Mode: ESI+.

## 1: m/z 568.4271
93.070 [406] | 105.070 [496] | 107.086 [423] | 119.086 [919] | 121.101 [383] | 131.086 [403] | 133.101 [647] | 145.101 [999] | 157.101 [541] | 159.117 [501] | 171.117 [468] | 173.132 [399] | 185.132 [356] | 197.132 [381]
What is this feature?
Ion formula probably C40H55O2+. The selected precursor is its M+1 isotope peak. It comes off at 5.9 min.

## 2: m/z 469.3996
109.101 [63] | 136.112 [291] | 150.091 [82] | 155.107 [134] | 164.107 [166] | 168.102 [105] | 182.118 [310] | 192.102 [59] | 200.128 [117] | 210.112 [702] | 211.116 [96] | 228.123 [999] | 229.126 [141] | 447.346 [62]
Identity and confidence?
By mass alone: 136.112 C9H14N+, 109.101 C8H13+. Candidate ion formulas, none certain: C27H53N2O4+ (score 0.43, explains 80%). It comes off at 6.0 min.

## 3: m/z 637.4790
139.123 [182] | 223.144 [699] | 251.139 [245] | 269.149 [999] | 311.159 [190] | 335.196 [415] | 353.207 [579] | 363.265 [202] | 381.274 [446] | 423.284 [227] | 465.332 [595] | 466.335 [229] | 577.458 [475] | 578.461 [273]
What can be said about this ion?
Losses from the precursor: C2H4O2 to 577.458. By mass alone: 139.123 C8H15N2+. It comes off at 6.0 min.

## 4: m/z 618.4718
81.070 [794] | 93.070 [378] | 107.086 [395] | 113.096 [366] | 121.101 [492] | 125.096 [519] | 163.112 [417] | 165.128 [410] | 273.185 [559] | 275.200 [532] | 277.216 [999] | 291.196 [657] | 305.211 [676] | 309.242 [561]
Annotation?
Candidate ion formulas, none certain: C37H64NO6+ (score 0.66, explains 100%). Top candidate: [M+NH4]+ of C37H60O6. Assuming C37H64NO6+: fragment formulas: 309.242 C19H33O3+, 305.211 C19H29O3+, 291.196 C18H27O3+, 277.216 C18H29O2+, 275.200 C18H27O2+, 273.185 C18H25O2+, 165.128 C11H17O+, 163.112 C11H15O+, 125.096 C8H13O+, 121.101 C9H13+, 113.096 C7H13O+, 107.086 C8H11+, 93.070 C7H9+, 81.070 C6H9+. It comes off at 6.0 min.

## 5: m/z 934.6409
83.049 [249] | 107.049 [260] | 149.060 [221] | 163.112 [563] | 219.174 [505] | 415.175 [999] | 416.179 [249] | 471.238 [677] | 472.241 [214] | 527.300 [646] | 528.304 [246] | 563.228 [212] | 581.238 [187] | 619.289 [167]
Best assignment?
Likely CC(C)(C)c1cc(CCC(=O)OCC(CO)(COC(=O)CCc2cc(C(C)(C)C)c(O)c(C(C)(C)C)c2)COC(=O)CCc2cc(C(C)(C)C)c(O)c(C(C)(C)C)c2)cc(C(C)(C)C)c1O (C56H84O10, [M+NH4]+). It comes off at 6.0 min.
Ranked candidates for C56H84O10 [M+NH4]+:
CC(C)(C)c1cc(CCC(=O)OCC(CO)(COC(=O)CCc2cc(C(C)(C)C)c(O)c(C(C)(C)C)c2)COC(=O)CCc2cc(C(C)(C)C)c(O)c(C(C)(C)C)c2)cc(C(C)(C)C)c1O, p=75%
not listed, p=25%
Fragment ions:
m/z 581.238 C32H37O10+
m/z 527.300 C31H43O7+
m/z 471.238 C27H35O7+
m/z 415.175 C23H27O7+
m/z 219.174 C15H23O+ from *Cc1cc(C(C)(C)C)c(O)c(C(C)(C)C)c1
m/z 163.112 C11H15O+
m/z 149.060 C9H9O2+
m/z 107.049 C7H7O+ hydroxybenzyl
m/z 83.049 C5H7O+

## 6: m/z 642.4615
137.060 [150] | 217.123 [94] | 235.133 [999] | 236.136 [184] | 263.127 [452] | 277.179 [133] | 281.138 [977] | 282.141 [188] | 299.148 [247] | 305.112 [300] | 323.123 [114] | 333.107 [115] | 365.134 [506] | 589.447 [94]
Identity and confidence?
Ion formula probably C35H64NO9+. This ion alone may not settle the call. It comes off at 6.0 min.
Fragment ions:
m/z 333.107 C13H19NO9+•
m/z 305.112 C12H19NO8+•
m/z 299.148 C15H23O6+
m/z 281.138 C15H21O5+
m/z 277.179 C17H25O3+
m/z 263.127 C15H19O4+
m/z 235.133 C14H19O3+
m/z 217.123 C14H17O2+
m/z 137.060 C8H9O2+

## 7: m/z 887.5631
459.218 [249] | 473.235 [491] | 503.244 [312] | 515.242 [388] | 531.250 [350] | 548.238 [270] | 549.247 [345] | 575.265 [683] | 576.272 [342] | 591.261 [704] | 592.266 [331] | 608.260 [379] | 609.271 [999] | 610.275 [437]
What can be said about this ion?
Ion formula probably C55H75N4O6+. A better scan would help confirm this. It comes off at 6.0 min.
Ranked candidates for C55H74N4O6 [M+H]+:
Bacteriochlorophyll B, CC=C1c2cc3[nH]c4c(c3C)C(=O)C(C(=O)OC)c4c3nc(cc4[nH]c(cc(n2)C1C)c(C(C)=O)c4C)C(C)C3CCC(=O)OCC=C(C)CCCC(C)CCCC(C)CCCC(C)C, p=12%
C=Cc1c2[nH]c(c1C)C=C1NC(=C3c4[nH]c(c(C)c4C(=O)C3C(=O)OC)C=c3[nH]c(c(C=O)c3CC)=C2)C(CCC(=O)OCC=C(C)CCCC(C)CCCC(C)CCCC(C)C)C1C, p=4%
not listed, p=84%
Fragment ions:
m/z 609.271 C35H37N4O6+
m/z 608.260 C35H36N4O6+•
m/z 591.261 C35H35N4O5+
m/z 576.272 C37H38NO5+
m/z 575.265 C35H35N4O4+
m/z 549.247 C33H33N4O4+

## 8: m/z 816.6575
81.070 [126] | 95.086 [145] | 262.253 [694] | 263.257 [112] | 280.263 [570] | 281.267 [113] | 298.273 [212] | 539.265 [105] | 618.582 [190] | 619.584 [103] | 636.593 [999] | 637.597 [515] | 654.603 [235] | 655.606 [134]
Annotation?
A weak lead: HexCer 40:1;O4, C46H89NO10, [M+H]+. It comes off at 6.0 min.
Fragment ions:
m/z 655.606 C44H79O3+
m/z 654.603 C40H80NO5+
m/z 636.593 C40H78NO4+
m/z 619.584 C44H75O+
m/z 618.582 C40H76NO3+
m/z 298.273 C18H36NO2+
m/z 280.263 C18H34NO+
m/z 262.253 C18H32N+
m/z 95.086 C7H11+
m/z 81.070 C6H9+

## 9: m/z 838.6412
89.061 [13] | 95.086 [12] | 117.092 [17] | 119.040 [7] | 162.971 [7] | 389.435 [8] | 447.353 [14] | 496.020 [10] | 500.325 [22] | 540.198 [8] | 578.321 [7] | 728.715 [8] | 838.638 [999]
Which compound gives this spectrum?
Ion formula probably C46H89NNaO10+. This ion alone may not settle the call. It comes off at 6.1 min.

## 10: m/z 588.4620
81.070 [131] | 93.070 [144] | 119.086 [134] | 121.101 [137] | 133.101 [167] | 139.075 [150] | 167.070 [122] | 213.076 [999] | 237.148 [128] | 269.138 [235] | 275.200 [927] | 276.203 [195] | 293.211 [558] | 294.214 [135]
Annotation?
By mass alone: 133.101 C10H13+, 121.101 C9H13+, 119.086 C9H11+, 93.070 C7H9+, 81.070 C6H9+. It comes off at 6.1 min.

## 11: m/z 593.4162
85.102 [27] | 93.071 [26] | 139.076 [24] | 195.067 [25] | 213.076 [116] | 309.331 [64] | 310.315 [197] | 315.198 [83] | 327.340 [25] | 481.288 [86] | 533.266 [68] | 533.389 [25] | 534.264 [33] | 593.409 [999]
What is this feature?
By mass alone: 93.071 C7H9+, 85.102 C6H13+. It comes off at 6.1 min.

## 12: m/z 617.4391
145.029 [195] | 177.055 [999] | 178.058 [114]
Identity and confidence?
Tentatively COc1cc(C=CC(=O)OCC2COC(=O)CCCCCCCCCCCCCCCCCCCCCCCO2)ccc1O or a related isomer (C37H60O7, [M+H]+). It comes off at 6.1 min.
Ranked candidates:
COc1cc(C=CC(=O)OCC2COC(=O)CCCCCCCCCCCCCCCCCCCCCCCO2)ccc1O as [M+H]+, p=32%
COc1cc(C=CC(=O)OCCCCCCCCCCCCCCCCCCCCCCCC(=O)OCC(O)CO)ccc1O as [M+H-H2O]+, p=9%
not listed, p=59%
Fragment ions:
m/z 177.055 C10H9O3+
m/z 145.029 C9H5O2+

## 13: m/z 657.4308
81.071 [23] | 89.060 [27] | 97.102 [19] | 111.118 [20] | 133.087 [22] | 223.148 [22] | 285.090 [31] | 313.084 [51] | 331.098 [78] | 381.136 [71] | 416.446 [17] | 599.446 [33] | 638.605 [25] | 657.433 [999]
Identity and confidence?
Ion formula probably C37H62NaO8+. This ion alone may not settle the call. It comes off at 6.1 min.

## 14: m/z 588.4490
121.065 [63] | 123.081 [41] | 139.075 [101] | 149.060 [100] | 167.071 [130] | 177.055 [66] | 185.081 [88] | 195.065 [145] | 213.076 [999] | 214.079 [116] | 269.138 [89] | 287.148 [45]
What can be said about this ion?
Ion C32H62NO8+, likely [M+NH4]+ of C32H58O8; structure open. Class: Carboxylic acids and derivatives. It comes off at 6.1 min.
Ranked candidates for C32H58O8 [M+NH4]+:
tris(2-ethylhexyl) 2-acetyloxypropane-1,2,3-tricarboxylate, CCCCC(CC)COC(=O)CC(CC(=O)OCC(CC)CCCC)(OC(C)=O)C(=O)OCC(CC)CCCC, p=27%
not listed, p=73%
Fragment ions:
m/z 287.148 C14H23O6+
m/z 269.138 C14H21O5+
m/z 213.076 C10H13O5+
m/z 195.065 C10H11O4+
m/z 185.081 C9H13O4+
m/z 177.055 C10H9O3+
m/z 167.071 C9H11O3+
m/z 149.060 C9H9O2+
m/z 139.075 C8H11O2+
m/z 123.081 C8H11O+
m/z 121.065 C8H9O+

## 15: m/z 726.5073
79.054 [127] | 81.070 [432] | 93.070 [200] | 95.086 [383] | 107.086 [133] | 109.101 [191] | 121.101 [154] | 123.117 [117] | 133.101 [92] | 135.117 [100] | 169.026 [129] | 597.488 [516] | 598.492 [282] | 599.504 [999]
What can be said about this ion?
Tentatively CCC=CCC=CCC=CCCCCCCCC(=O)OC(COC(=O)CCCCCCCC=CCC=CCCCCC)COP(=O)(O)OC or a related isomer (C40H69O8P, [M+NH4]+). Class: Glycerophospholipids. It comes off at 6.1 min.
Ranked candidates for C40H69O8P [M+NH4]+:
CCC=CCC=CCC=CCCCCCCCC(=O)OC(COC(=O)CCCCCCCC=CCC=CCCCCC)COP(=O)(O)OC, p=63%
CCC=CCC=CCC=CCCCCCCCCCC(=O)OC(COC(=O)CCCCCCCC=CCC=CCCC)COP(=O)(O)OC, p=4%
not listed, p=33%
Fragment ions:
m/z 599.504 C39H67O4+
m/z 169.026 C4H10O5P+
m/z 135.117 C10H15+
m/z 133.101 C10H13+
m/z 123.117 C9H15+
m/z 121.101 C9H13+
m/z 109.101 C8H13+
m/z 107.086 C8H11+
m/z 95.086 C7H11+
m/z 93.070 C7H9+
m/z 81.070 C6H9+
m/z 79.054 C6H7+

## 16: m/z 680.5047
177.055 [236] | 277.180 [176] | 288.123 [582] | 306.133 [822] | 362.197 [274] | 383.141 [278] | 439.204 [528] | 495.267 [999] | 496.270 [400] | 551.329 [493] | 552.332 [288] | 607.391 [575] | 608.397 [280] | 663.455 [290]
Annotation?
Unknown. It comes off at 6.1 min.

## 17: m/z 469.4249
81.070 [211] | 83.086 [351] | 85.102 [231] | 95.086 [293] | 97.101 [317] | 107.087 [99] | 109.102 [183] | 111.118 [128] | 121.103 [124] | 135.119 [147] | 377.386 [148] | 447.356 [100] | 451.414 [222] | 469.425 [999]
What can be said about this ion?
Probably MG 26:1, C29H56O4, as [M+H]+. A better scan would help confirm this. It comes off at 6.1 min.
Fragment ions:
m/z 469.425 precursor
m/z 451.414 C29H55O3+ (H2O lost)
m/z 109.102 C8H13+
m/z 97.101 C7H13+
m/z 95.086 C7H11+
m/z 85.102 C6H13+
m/z 83.086 C6H11+
m/z 81.070 C6H9+

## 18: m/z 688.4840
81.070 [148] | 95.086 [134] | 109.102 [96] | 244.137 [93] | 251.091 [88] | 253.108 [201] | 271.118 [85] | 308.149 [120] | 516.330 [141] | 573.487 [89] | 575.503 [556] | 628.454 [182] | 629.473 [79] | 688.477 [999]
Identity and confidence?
By mass alone: 109.102 C8H13+, 95.086 C7H11+, 81.070 C6H9+. It comes off at 6.1 min.

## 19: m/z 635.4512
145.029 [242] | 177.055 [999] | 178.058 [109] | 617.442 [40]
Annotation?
Tentatively COc1cc(C=CC(=O)OCCCCCCCCCCCCCCCCCCCCCCCC(=O)OCC(O)CO)ccc1O or a related isomer (C37H62O8, [M+H]+). Class: Cinnamic acids and derivatives. It comes off at 6.1 min.
Ranked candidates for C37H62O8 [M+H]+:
COc1cc(C=CC(=O)OCCCCCCCCCCCCCCCCCCCCCCCC(=O)OCC(O)CO)ccc1O, p=24%
COc1cc(C=CC(=O)OCC(O)COC(=O)CCCCCCCCCCCCCCCCCCCCCCCO)ccc1O (in silico), p=3%
not listed, p=73%
Fragment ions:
m/z 617.442 C37H61O7+ (H2O lost)
m/z 177.055 C10H9O3+
m/z 145.029 C9H5O2+

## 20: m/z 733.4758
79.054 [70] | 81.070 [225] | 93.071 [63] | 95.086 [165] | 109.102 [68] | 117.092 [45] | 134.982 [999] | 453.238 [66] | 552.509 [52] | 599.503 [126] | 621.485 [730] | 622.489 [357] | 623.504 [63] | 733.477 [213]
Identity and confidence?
Tentatively CCCCCC=CCC=CCCCCCCCC(=O)OCC(COP(=O)(O)OC)OC(=O)CCCCCCCC=CCC=CCCCCC or a related isomer (C40H71O8P, [M+Na]+). A better scan would help confirm this. It comes off at 6.1 min.
Ranked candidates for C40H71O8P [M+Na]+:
CCCCCC=CCC=CCCCCCCCC(=O)OCC(COP(=O)(O)OC)OC(=O)CCCCCCCC=CCC=CCCCCC, p=55%
CCC=CCC=CCC=CCCCCCCCCCC(=O)OC(COC(=O)CCCCCCCC=CCCCCCC)COP(=O)(O)OC, p=3%
not listed, p=42%
Fragment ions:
m/z 733.477 precursor
m/z 623.504 C39H68NaO4+
m/z 134.982 CH5NaO4P+
m/z 109.102 C8H13+
m/z 95.086 C7H11+
m/z 93.071 C7H9+
m/z 81.070 C6H9+
m/z 79.054 C6H7+

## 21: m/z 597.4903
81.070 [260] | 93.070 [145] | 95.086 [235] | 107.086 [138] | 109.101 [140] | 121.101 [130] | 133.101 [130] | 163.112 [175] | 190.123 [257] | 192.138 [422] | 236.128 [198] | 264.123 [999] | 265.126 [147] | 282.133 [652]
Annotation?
Ion formula probably C39H65O4+. A better scan would help confirm this. Much of the strong signal is not assigned to this ion. It comes off at 6.2 min.

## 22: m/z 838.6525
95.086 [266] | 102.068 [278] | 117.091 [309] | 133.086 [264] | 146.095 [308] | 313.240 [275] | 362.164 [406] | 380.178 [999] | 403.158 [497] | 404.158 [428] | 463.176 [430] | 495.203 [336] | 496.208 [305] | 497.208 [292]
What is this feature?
By mass alone: 133.086 C6H13O3+, 117.091 C6H13O2+, 95.086 C7H11+. It comes off at 6.2 min.

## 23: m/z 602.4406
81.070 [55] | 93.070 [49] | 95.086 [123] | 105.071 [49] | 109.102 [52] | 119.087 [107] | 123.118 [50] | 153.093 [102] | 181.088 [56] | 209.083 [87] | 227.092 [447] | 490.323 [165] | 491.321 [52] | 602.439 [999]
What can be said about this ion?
Ion formula probably C36H60NO6+. This ion alone may not settle the call. It comes off at 6.2 min.
Fragment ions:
m/z 602.439 precursor
m/z 227.092 C11H15O5+
m/z 209.083 C14H11NO+•
m/z 181.088 C13H11N+•
m/z 123.118 C9H15+
m/z 109.102 C8H13+
m/z 105.071 C8H9+
m/z 95.086 C7H11+
m/z 93.070 C7H9+
m/z 81.070 C6H9+

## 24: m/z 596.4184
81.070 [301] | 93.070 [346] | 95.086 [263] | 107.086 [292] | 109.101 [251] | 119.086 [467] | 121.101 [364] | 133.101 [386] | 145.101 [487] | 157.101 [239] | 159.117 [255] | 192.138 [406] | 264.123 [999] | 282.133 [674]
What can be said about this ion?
By mass alone: 159.117 C12H15+, 157.101 C12H13+, 145.101 C11H13+, 133.101 C10H13+, 121.101 C9H13+, 119.086 C9H11+, 109.101 C8H13+, 107.086 C8H11+, 95.086 C7H11+, 93.070 C7H9+, 81.070 C6H9+. Candidate ion formulas, none certain: C33H58NO8+ (score 0.24, explains 100%). It comes off at 6.2 min.

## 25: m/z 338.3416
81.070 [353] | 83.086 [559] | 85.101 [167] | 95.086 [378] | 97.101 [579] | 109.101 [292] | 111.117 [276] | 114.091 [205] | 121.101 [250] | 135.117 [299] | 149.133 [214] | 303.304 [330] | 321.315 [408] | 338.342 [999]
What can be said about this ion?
Ion C22H44NO+, likely [M+H]+ of C22H43NO; structure open. Class: Fatty Acyls. It comes off at 6.2 min.
Fragment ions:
m/z 338.342 precursor
m/z 321.315 C22H41O+ (NH3 lost)
m/z 303.304 C22H39+ (H2O + NH3 lost)
m/z 149.133 C11H17+
m/z 135.117 C10H15+
m/z 121.101 C9H13+
m/z 114.091 C6H12NO+
m/z 111.117 C8H15+
m/z 109.101 C8H13+
m/z 97.101 C7H13+
m/z 95.086 C7H11+
m/z 85.101 C6H13+
m/z 83.086 C6H11+
m/z 81.070 C6H9+

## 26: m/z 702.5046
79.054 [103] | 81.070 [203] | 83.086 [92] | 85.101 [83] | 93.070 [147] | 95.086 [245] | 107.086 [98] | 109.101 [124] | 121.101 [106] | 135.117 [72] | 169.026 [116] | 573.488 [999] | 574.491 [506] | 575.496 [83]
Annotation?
Ion formula probably C38H73NO8P+. It comes off at 6.2 min.
Ranked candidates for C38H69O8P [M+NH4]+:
CCC=CCC=CCC=CCCCCCCCC(=O)OC(COC(=O)CCCCCCCCCCCCCCC)COP(=O)(O)OC, p=13%
not listed, p=87%
Fragment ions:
m/z 573.488 C37H65O4+
m/z 169.026 C4H10O5P+
m/z 135.117 C10H15+
m/z 121.101 C9H13+
m/z 109.101 C8H13+
m/z 107.086 C8H11+
m/z 95.086 C7H11+
m/z 93.070 C7H9+
m/z 85.101 C6H13+
m/z 83.086 C6H11+
m/z 81.070 C6H9+
m/z 79.054 C6H7+

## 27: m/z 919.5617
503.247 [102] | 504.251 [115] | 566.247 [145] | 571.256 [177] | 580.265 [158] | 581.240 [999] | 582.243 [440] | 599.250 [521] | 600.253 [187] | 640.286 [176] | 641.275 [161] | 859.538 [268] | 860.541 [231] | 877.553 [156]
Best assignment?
Ion formula probably C55H75N4O8+. A better scan would help confirm this. It comes off at 6.2 min.
Fragment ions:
m/z 860.541 C53H72N4O6+•
m/z 859.538 C53H71N4O6+ (C2H4O2 lost)
m/z 641.275 C36H39N3O8+•
m/z 640.286 C36H40N4O7+•
m/z 599.250 C33H35N4O7+
m/z 581.240 C33H33N4O6+
m/z 580.265 C31H38N3O8+
m/z 566.247 C30H36N3O8+
m/z 504.251 C29H34N3O5+

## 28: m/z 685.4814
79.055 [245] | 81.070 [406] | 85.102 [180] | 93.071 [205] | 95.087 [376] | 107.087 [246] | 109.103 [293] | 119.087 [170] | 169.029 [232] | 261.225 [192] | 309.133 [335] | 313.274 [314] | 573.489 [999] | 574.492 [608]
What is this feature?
Ion formula probably C36H71NaO8P+. A better scan would help confirm this. It comes off at 6.3 min.

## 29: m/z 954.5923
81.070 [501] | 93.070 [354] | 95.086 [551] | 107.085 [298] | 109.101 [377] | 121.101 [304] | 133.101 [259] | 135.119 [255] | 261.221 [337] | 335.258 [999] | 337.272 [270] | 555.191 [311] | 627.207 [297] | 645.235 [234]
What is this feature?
By mass alone: 133.101 C10H13+, 121.101 C9H13+, 109.101 C8H13+, 107.085 C8H11+, 95.086 C7H11+, 93.070 C7H9+, 81.070 C6H9+. It comes off at 6.3 min.

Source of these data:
Organism or sample type: Zea mays
Mass spectrometer: Q-Exactive
Preparation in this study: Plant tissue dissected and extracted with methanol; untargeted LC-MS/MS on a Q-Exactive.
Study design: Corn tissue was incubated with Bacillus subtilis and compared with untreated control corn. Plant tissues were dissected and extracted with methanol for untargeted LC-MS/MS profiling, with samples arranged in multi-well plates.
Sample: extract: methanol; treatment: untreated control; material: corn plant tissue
Project: Corn-Bacillus Interaction V
MassIVE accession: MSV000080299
